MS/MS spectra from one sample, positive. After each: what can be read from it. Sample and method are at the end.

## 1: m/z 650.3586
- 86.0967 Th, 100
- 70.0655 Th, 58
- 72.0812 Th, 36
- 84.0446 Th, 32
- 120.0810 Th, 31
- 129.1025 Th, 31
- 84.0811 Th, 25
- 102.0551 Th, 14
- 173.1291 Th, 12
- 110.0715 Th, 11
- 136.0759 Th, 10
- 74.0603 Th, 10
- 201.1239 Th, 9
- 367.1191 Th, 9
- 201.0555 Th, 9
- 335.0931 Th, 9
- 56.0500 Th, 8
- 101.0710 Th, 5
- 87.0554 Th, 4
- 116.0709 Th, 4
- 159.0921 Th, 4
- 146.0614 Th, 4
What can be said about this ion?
Low-mass fragments fit 136.0759 C8H10NO+, 120.0810 C8H10N+, 110.0715 C5H8N3+, 102.0551 C4H8NO2+, 86.0967 C5H12N+, 84.0811 C5H10N+, 84.0446 C4H6NO+, 74.0603 C3H8NO+, 72.0812 C4H10N+, 70.0655 C4H8N+, 56.0500 C3H6N+. Possible markers: 120.0810 (phenylalanine immonium), 86.0967 (leucine or isoleucine immonium), 84.0811 (lysine or pipecolate immonium). Formula candidates: C40H48N3O5+, score 0.08. Eluted at 243 s.

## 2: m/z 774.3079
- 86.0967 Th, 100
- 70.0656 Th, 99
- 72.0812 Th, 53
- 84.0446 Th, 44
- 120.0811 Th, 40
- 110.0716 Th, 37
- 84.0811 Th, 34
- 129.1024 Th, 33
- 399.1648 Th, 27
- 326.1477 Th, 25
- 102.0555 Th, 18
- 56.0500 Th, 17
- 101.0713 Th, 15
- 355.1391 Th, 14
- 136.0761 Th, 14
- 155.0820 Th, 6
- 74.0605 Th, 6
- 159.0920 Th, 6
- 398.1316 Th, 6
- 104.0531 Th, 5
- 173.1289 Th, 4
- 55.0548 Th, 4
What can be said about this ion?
C36H45N7NaO11+; most likely C36H45N7O11 as [M+Na]+. No structure assigned. This ion alone may not settle the call. Eluted at 243 s.
Fragment ions: 159.0920 C10H11N2+; 155.0820 C7H11N2O2+; 136.0761 C8H10NO+; 120.0811 C8H10N+; 110.0716 C5H8N3+; 102.0555 C4H8NO2+; 101.0713 C4H9N2O+; 86.0967 C5H12N+; 84.0811 C5H10N+; 84.0446 C4H6NO+; 74.0605 C3H8NO+; 72.0812 C4H10N+; 70.0656 C4H8N+; 56.0500 C3H6N+

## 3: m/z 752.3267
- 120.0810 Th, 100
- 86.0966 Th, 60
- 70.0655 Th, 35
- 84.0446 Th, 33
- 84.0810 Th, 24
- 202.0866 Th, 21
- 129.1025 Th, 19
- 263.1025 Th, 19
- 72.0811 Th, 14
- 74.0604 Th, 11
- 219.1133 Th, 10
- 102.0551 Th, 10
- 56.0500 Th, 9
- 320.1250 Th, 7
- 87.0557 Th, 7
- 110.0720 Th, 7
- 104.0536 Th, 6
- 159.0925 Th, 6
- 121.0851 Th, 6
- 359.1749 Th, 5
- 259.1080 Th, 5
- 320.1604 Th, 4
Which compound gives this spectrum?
Ion formula probably C36H46N7O11+. This scan alone may not settle the call. Eluted at 244 s.
Fragment ions: 359.1749 C23H23N2O2+; 320.1604 C16H22N3O4+; 263.1025 C13H15N2O4+; 259.1080 C14H15N2O3+; 219.1133 C12H15N2O2+; 202.0866 C12H12NO2+; 159.0925 C10H11N2+; 120.0810 C8H10N+; 110.0720 C5H8N3+; 102.0551 C4H8NO2+; 87.0557 C3H7N2O+; 86.0966 C5H12N+; 84.0810 C5H10N+; 84.0446 C4H6NO+; 74.0604 C3H8NO+; 72.0811 C4H10N+; 70.0655 C4H8N+; 56.0500 C3H6N+

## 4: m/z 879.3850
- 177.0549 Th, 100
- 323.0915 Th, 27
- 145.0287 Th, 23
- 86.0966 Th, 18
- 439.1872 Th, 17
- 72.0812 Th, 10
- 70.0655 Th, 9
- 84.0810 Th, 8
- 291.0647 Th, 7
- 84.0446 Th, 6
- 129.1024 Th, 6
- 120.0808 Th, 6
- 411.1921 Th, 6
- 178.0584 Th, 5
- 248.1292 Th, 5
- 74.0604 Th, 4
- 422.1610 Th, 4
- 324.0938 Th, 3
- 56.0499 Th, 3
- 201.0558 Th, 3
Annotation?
Low-mass fragments fit 120.0808 C8H10N+, 86.0966 C5H12N+, 84.0810 C5H10N+, 84.0446 C4H6NO+, 72.0812 C4H10N+, 70.0655 C4H8N+. Possible markers: 86.0966 (leucine or isoleucine immonium). Eluted at 245 s.

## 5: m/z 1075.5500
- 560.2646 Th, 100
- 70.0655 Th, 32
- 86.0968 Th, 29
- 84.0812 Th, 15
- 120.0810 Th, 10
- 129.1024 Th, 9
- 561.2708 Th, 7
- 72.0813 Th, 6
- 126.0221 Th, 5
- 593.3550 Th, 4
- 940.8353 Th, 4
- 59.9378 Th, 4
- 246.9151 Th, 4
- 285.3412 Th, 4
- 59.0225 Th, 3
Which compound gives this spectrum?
Low-mass fragments fit 120.0810 C8H10N+, 86.0968 C5H12N+, 84.0812 C5H10N+, 72.0813 C4H10N+, 70.0655 C4H8N+. Possible markers: 86.0968 (leucine or isoleucine immonium), 84.0812 (lysine or pipecolate immonium), 70.0655 (proline immonium). Eluted at 247 s.

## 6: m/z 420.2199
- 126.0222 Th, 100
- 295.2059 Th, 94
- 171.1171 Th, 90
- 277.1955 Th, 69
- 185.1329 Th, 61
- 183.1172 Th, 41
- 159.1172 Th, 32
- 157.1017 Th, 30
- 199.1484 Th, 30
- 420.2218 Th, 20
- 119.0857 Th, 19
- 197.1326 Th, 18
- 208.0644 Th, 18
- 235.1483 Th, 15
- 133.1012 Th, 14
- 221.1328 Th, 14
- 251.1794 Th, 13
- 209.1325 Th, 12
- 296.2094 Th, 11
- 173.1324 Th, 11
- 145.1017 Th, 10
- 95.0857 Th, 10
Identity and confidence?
Formula candidates: C23H34NO4S+, score 0.80; C26H31ClN3+, score 0.16. If right, neutral C23H33NO4S, [M+H]+. Assuming C23H34NO4S+: fragment formulas: 295.2059 C21H27O+, 277.1955 C21H25+, 251.1794 C19H23+, 235.1483 C18H19+, 221.1328 C17H17+, 209.1325 C16H17+, 208.0644 C7H14NO4S+, 199.1484 C15H19+, 197.1326 C15H17+, 185.1329 C14H17+, 183.1172 C14H15+, 173.1324 C13H17+, 171.1171 C13H15+, 159.1172 C12H15+, 157.1017 C12H13+, 145.1017 C11H13+, 133.1012 C10H13+, 126.0222 C2H8NO3S+, 119.0857 C9H11+, 95.0857 C7H11+. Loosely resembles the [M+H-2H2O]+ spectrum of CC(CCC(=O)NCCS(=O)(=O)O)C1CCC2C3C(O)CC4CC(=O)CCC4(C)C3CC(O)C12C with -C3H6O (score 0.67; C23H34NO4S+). Eluted at 247 s.

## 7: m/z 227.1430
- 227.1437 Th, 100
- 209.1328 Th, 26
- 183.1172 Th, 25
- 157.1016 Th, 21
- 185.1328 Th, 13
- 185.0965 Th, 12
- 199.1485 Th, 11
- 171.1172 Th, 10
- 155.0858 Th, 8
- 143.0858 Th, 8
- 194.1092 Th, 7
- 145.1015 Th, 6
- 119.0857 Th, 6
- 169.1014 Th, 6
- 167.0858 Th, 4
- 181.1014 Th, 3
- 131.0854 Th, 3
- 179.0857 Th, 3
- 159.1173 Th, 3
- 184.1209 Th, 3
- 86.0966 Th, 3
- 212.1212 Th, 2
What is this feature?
Losses from the precursor: H2O to 209.1328, CO to 199.1485, C2H2O to 185.1328, C3H6 to 185.0965. Low-mass fragments fit 171.1172 C13H15+, 169.1014 C13H13+, 159.1173 C12H15+, 157.1016 C12H13+, 155.0858 C12H11+, 145.1015 C11H13+, 143.0858 C11H11+, 131.0854 C10H11+, 119.0857 C9H11+. Eluted at 248 s.

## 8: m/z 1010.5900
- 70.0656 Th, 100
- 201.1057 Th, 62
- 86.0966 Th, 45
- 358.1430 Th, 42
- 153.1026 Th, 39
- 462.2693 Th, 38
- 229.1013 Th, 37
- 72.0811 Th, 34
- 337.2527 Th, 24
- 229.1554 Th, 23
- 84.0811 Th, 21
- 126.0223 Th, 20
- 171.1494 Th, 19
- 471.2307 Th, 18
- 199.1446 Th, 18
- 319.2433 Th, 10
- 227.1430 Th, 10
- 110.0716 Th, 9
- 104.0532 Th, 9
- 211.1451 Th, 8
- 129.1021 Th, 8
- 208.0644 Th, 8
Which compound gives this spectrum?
Low-mass fragments fit 171.1494 C9H19N2O+, 153.1026 C8H13N2O+, 110.0716 C5H8N3+, 86.0966 C5H12N+, 84.0811 C5H10N+, 72.0811 C4H10N+, 70.0656 C4H8N+. Possible markers: 86.0966 (leucine or isoleucine immonium), 84.0811 (lysine or pipecolate immonium), 70.0656 (proline immonium). Eluted at 250 s.

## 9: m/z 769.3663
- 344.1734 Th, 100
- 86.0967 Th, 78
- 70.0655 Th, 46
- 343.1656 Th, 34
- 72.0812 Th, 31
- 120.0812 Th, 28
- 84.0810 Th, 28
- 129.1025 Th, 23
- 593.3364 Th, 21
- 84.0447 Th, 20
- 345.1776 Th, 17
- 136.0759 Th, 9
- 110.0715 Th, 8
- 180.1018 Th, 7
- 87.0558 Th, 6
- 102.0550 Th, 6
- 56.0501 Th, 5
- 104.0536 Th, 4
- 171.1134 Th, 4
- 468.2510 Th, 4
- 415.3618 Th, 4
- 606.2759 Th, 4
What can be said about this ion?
Losses from the precursor: C6H8O6 to 593.3364. Low-mass fragments fit 136.0759 C8H10NO+, 120.0812 C8H10N+, 110.0715 C5H8N3+, 102.0550 C4H8NO2+, 87.0558 C3H7N2O+, 86.0967 C5H12N+, 84.0810 C5H10N+, 84.0447 C4H6NO+, 72.0812 C4H10N+, 70.0655 C4H8N+, 56.0501 C3H6N+. Possible markers: 120.0812 (phenylalanine immonium), 86.0967 (leucine or isoleucine immonium), 84.0810 (lysine or pipecolate immonium). Eluted at 253 s.

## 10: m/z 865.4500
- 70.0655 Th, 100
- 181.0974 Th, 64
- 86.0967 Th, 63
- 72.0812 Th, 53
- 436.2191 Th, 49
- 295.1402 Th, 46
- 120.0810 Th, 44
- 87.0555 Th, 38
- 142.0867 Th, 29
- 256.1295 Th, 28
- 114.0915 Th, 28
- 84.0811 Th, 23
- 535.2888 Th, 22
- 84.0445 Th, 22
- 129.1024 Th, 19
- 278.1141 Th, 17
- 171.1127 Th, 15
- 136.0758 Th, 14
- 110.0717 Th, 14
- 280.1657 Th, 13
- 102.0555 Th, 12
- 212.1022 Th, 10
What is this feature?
Low-mass fragments fit 142.0867 C7H12NO2+, 136.0758 C8H10NO+, 120.0810 C8H10N+, 114.0915 C6H12NO+, 102.0555 C4H8NO2+, 87.0555 C3H7N2O+, 86.0967 C5H12N+, 84.0811 C5H10N+, 84.0445 C4H6NO+, 72.0812 C4H10N+, 70.0655 C4H8N+. Possible markers: 120.0810 (phenylalanine immonium), 86.0967 (leucine or isoleucine immonium), 84.0811 (lysine or pipecolate immonium). Eluted at 254 s.

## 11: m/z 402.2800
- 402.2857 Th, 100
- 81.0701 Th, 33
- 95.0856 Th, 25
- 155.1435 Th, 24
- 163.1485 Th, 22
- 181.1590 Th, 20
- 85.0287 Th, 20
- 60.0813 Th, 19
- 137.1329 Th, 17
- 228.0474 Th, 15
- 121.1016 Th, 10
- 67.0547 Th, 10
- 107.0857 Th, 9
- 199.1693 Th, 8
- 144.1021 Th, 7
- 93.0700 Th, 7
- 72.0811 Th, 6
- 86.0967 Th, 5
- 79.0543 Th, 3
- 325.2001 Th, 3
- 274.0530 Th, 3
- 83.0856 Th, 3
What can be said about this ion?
Low-mass fragments fit 163.1485 C12H19+, 155.1435 C10H19O+, 144.1021 C7H14NO2+, 137.1329 C10H17+, 121.1016 C9H13+, 107.0857 C8H11+, 95.0856 C7H11+, 93.0700 C7H9+, 86.0967 C5H12N+, 85.0287 C4H5O2+, 83.0856 C6H11+, 81.0701 C6H9+, 79.0543 C6H7+, 72.0811 C4H10N+, 67.0547 C5H7+, 60.0813 C3H10N+. Possible markers: 86.0967 (leucine or isoleucine immonium), 85.0287 (the acylcarnitine marker). Eluted at 257 s.

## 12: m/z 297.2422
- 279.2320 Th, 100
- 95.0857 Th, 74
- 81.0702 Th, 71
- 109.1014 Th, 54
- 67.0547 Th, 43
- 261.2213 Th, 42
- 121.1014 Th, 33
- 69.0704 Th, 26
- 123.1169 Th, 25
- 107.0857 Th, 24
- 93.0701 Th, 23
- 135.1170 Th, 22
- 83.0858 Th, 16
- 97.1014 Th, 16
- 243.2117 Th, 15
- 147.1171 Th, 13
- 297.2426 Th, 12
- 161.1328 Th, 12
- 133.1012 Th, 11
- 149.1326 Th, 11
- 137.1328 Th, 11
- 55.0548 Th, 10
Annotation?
Tentatively the lipid FA 18:1;O2 (C18H34O4, [M+H-H2O]+). Eluted at 260 s.
Fragment ions: 297.2426 precursor; 279.2320 C18H31O2+; 261.2213 C18H29O+; 243.2117 C18H27+; 161.1328 C12H17+; 149.1326 C11H17+; 147.1171 C11H15+; 137.1328 C10H17+; 135.1170 C10H15+; 133.1012 C10H13+; 123.1169 C9H15+; 121.1014 C9H13+; 109.1014 C8H13+; 107.0857 C8H11+; 97.1014 C7H13+; 95.0857 C7H11+; 93.0701 C7H9+; 83.0858 C6H11+; 81.0702 C6H9+; 69.0704 C5H9+; 67.0547 C5H7+; 55.0548 C4H7+

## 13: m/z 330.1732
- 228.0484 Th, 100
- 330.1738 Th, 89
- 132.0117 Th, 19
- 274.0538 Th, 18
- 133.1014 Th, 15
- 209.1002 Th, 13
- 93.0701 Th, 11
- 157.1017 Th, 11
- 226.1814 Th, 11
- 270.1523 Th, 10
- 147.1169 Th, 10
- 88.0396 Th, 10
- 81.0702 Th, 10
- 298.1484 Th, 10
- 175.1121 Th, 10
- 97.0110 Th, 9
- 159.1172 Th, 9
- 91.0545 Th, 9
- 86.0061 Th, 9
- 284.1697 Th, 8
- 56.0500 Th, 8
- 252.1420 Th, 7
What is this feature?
Ion formula probably C16H28NO4S+. Eluted at 260 s.

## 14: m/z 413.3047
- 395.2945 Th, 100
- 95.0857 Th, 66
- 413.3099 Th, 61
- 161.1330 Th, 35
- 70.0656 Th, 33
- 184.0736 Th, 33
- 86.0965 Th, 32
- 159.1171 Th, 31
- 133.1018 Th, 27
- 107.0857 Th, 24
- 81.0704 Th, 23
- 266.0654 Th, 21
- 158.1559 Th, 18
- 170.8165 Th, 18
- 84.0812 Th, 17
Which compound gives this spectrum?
Losses from the precursor: H2O to 395.2945. Low-mass fragments fit 161.1330 C12H17+, 159.1171 C12H15+, 133.1018 C10H13+, 107.0857 C8H11+, 95.0857 C7H11+, 86.0965 C5H12N+, 84.0812 C5H10N+, 81.0704 C6H9+, 70.0656 C4H8N+. Possible markers: 84.0812 (lysine or pipecolate immonium), 70.0656 (proline immonium). Eluted at 261 s.

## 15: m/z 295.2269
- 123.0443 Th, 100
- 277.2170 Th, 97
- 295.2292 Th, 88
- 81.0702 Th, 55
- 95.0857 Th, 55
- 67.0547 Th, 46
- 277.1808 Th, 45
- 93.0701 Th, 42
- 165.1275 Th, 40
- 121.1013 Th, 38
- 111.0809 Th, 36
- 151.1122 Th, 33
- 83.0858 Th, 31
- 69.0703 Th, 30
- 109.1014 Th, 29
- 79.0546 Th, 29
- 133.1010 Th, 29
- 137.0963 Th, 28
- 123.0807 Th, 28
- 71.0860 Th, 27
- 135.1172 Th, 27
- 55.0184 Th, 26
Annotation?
Losses from the precursor: H2O to 277.2170. Low-mass fragments fit 165.1275 C11H17O+, 151.1122 C10H15O+, 137.0963 C9H13O+, 135.1172 C10H15+, 133.1010 C10H13+, 123.0807 C8H11O+, 123.0443 C7H7O2+, 121.1013 C9H13+, 111.0809 C7H11O+, 109.1014 C8H13+, 95.0857 C7H11+, 93.0701 C7H9+, 83.0858 C6H11+, 81.0702 C6H9+, 79.0546 C6H7+, 71.0860 C5H11+, 69.0703 C5H9+, 67.0547 C5H7+, 55.0184 C3H3O+. Eluted at 262 s.

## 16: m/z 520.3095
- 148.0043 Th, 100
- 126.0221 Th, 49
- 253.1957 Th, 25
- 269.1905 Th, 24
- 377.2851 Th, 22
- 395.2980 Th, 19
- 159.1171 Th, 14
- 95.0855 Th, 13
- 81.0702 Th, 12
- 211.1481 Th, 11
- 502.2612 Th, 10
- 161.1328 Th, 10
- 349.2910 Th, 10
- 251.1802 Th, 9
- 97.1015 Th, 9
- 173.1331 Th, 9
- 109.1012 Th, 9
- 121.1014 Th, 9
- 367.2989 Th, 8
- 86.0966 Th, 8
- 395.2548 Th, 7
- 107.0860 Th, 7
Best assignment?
Ion formula probably C27H47NNaO5S+. This scan alone may not settle the call. Eluted at 263 s.
Fragment ions: 395.2980 C24H43O2S+; 377.2851 C22H42NaOS+; 211.1481 C16H19+; 173.1331 C13H17+; 161.1328 C12H17+; 159.1171 C12H15+; 148.0043 C2H7NNaO3S+; 126.0221 C2H8NO3S+; 121.1014 C9H13+; 109.1012 C8H13+; 107.0860 C8H11+; 97.1015 C7H13+; 95.0855 C7H11+; 86.0966 C5H12N+; 81.0702 C6H9+

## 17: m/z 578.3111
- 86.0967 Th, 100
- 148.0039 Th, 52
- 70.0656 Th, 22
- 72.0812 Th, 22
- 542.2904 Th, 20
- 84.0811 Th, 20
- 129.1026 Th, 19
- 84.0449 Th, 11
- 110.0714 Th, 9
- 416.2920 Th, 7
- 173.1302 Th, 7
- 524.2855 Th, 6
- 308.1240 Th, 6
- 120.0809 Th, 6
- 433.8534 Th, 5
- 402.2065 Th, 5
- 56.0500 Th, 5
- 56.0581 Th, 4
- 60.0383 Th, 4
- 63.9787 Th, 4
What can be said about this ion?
Ion formula probably C29H49NNaO7S+. This scan alone may not settle the call. Eluted at 263 s.
Fragment ions: 402.2065 C21H33NNaO3S+; 120.0809 C8H10N+; 86.0967 C5H12N+; 84.0811 C5H10N+; 84.0449 C4H6NO+; 72.0812 C4H10N+; 70.0656 C4H8N+; 56.0500 C3H6N+

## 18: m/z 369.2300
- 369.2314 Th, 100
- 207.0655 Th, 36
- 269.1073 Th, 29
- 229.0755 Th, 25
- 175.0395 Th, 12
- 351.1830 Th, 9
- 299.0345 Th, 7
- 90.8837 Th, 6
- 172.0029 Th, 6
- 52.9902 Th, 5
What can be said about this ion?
Ion formula probably C24H30N2Na+. This ion alone may not settle the call. Eluted at 263 s.

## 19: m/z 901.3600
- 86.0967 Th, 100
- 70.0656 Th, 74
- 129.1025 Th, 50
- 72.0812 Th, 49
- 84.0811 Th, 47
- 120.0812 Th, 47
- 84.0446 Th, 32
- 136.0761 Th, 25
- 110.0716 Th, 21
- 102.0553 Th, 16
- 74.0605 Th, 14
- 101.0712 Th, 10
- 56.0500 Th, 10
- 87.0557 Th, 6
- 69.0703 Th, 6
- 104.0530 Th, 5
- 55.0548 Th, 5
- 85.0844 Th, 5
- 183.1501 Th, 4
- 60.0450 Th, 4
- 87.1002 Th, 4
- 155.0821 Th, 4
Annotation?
Ion formula probably C48H54N4NaO12+. This ion alone may not settle the call. Eluted at 264 s.
Fragment ions: 183.1501 C10H19N2O+; 136.0761 C8H10NO+; 120.0812 C8H10N+; 110.0716 C5H8N3+; 102.0553 C4H8NO2+; 101.0712 C4H9N2O+; 87.0557 C3H7N2O+; 86.0967 C5H12N+; 84.0811 C5H10N+; 84.0446 C4H6NO+; 74.0605 C3H8NO+; 72.0812 C4H10N+; 70.0656 C4H8N+; 69.0703 C5H9+; 60.0450 C2H6NO+; 56.0500 C3H6N+; 55.0548 C4H7+

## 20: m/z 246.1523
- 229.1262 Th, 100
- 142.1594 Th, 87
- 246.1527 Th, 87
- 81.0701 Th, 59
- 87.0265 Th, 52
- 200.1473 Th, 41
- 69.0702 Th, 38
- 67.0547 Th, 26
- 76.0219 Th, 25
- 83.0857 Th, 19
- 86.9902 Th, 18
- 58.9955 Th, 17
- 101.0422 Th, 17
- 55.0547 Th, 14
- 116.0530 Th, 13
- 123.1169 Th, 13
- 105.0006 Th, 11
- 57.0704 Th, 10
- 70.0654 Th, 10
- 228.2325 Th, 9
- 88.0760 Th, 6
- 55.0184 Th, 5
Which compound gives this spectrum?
[M+H]+ of C12H23NO2S, probably 2-octyl-1,3-thiazolidine-4-carboxylic acid, CCCCCCCCC1NC(C(=O)O)CS1. Likely class: Carboxylic acids and derivatives. Eluted at 264 s.
Fragment ions: 246.1527 precursor; 229.1262 C12H21O2S+; 200.1473 C11H22NS+; 142.1594 C9H20N+; 123.1169 C9H15+; 116.0530 C5H10NS+; 105.0006 C3H5O2S+; 101.0422 C5H9S+; 88.0760 C4H10NO+; 87.0265 C4H7S+; 86.9902 C3H3OS+; 83.0857 C6H11+; 81.0701 C6H9+; 76.0219 C2H6NS+; 70.0654 C4H8N+; 69.0702 C5H9+; 67.0547 C5H7+; 58.9955 C2H3S+; 57.0704 C4H9+ from *CCCC; 55.0547 C4H7+; 55.0184 C3H3O+
Possible structures for C12H23NO2S [M+H]+ (probability): 2-octyl-1,3-thiazolidine-4-carboxylic acid, CCCCCCCCC1NC(C(=O)O)CS1: 70%; none of these: 30%

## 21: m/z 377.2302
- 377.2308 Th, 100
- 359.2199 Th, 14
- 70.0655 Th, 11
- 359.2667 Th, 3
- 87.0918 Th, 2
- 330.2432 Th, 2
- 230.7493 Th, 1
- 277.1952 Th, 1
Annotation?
Losses from the precursor: H2O to 359.2199. Low-mass fragments fit 87.0918 C4H11N2+, 70.0655 C4H8N+. Possible markers: 70.0655 (proline immonium). Formula candidates: C18H29N6O3+, score 0.12. Eluted at 265 s.

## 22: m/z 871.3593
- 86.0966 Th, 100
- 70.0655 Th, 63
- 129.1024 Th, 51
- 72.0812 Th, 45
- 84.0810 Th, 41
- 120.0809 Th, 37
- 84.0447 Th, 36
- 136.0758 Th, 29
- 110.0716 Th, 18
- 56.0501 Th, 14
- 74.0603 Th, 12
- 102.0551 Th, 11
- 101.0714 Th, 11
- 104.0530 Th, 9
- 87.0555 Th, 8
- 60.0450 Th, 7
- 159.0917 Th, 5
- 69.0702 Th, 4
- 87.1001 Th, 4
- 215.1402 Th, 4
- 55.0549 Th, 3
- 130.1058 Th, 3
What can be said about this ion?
Low-mass fragments fit 136.0758 C8H10NO+, 120.0809 C8H10N+, 110.0716 C5H8N3+, 102.0551 C4H8NO2+, 101.0714 C4H9N2O+, 87.0555 C3H7N2O+, 86.0966 C5H12N+, 84.0810 C5H10N+, 84.0447 C4H6NO+, 74.0603 C3H8NO+, 72.0812 C4H10N+, 70.0655 C4H8N+, 60.0450 C2H6NO+, 56.0501 C3H6N+. Possible markers: 136.0758 (tyrosine immonium), 120.0809 (phenylalanine immonium), 110.0716 (histidine immonium). Eluted at 265 s.

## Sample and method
Species: Mus musculus
Acquired on: Q Exactive
Preparation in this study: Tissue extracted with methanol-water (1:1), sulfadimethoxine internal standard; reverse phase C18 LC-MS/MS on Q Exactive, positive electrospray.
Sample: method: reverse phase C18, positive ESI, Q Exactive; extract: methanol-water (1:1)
Title: ABX 3D Mouse Plates 1-16
